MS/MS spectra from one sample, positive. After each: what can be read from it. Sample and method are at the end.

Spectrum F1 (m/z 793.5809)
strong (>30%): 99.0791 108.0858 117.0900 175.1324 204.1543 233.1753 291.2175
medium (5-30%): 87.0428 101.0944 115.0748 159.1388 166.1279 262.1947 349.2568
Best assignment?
By mass alone: 117.0900 C6H13O2+, 115.0748 C6H11O2+. No formula scored well. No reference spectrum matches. Eluted at 8.7 min.

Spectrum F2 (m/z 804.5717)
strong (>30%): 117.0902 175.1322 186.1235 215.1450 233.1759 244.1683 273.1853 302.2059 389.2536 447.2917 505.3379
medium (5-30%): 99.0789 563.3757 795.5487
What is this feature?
By mass alone: 117.0902 C6H13O2+. No formula scored well. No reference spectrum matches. Eluted at 8.7 min.

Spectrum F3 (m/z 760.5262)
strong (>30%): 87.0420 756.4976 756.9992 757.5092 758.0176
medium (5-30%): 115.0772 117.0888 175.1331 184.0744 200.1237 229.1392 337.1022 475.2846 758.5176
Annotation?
No formula scored well. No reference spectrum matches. Eluted at 8.7 min.

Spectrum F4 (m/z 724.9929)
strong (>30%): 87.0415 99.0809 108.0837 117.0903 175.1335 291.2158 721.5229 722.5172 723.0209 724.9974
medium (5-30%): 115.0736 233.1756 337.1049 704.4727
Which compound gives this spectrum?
By mass alone: 117.0903 C6H13O2+. No formula scored well. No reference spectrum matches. Eluted at 8.6 min.

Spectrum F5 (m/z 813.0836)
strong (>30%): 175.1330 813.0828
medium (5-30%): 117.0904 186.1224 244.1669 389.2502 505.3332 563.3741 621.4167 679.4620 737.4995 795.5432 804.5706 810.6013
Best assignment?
By mass alone: 117.0904 C6H13O2+. No formula scored well. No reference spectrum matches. Eluted at 8.7 min.

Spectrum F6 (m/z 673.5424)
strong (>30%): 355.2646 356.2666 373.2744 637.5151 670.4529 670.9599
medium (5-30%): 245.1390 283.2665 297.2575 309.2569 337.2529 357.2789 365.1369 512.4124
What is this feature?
Composition C42H73O6+; not identified further. A better scan would help confirm this. Eluted at 8.6 min.

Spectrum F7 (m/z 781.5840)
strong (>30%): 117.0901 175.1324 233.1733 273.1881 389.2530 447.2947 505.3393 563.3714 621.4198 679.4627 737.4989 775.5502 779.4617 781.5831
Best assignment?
By mass alone: 117.0901 C6H13O2+. No formula scored well. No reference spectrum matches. Eluted at 8.6 min.

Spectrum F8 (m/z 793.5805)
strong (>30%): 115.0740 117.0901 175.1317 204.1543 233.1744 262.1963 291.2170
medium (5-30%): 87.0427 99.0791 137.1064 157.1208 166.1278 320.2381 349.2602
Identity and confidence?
By mass alone: 137.1064 C8H13N2+, 117.0901 C6H13O2+. No formula scored well. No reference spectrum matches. Eluted at 8.8 min.

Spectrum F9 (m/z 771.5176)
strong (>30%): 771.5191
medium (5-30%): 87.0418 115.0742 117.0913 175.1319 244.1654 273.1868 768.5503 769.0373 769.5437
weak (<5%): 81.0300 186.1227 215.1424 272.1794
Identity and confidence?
No formula scored well. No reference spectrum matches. Eluted at 8.7 min.

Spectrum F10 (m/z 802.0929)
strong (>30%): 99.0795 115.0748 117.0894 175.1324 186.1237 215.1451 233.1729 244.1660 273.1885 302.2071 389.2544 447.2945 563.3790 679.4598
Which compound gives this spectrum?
By mass alone: 115.0748 C6H11O2+, 99.0795 C6H11O+. No formula scored well. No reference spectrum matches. Eluted at 8.8 min.

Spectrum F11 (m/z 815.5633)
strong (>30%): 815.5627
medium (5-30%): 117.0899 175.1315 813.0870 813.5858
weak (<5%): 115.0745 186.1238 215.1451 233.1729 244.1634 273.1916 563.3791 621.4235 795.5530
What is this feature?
Losses from the precursor: HF to 795.5530. By mass alone: 117.0899 C6H13O2+, 115.0745 C6H11O2+. No formula scored well. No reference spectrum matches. Eluted at 8.7 min.

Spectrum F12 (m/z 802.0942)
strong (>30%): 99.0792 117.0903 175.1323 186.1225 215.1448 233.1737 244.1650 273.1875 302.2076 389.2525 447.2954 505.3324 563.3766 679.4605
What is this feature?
By mass alone: 117.0903 C6H13O2+. No formula scored well. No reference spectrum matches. Eluted at 8.8 min.

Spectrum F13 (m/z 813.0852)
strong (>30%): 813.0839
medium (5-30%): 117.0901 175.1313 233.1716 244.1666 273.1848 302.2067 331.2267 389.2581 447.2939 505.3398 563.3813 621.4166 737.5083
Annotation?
By mass alone: 117.0901 C6H13O2+. No formula scored well. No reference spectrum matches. Eluted at 8.7 min.

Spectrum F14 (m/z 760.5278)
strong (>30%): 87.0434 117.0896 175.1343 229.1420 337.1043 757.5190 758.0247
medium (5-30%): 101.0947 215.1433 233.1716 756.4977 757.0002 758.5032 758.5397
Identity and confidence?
Ion formula probably C44H75NO7P+. Eluted at 8.7 min.

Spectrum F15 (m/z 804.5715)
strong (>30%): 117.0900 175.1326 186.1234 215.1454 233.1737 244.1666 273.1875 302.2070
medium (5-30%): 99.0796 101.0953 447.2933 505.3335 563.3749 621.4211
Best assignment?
By mass alone: 117.0900 C6H13O2+, 101.0953 C6H13O+, 99.0796 C6H11O+. No formula scored well. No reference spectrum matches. Eluted at 8.7 min.

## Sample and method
Organism or sample type: Homo sapiens
MS platform: maXis
Material: feces
Study: Danone fermentation study
Repository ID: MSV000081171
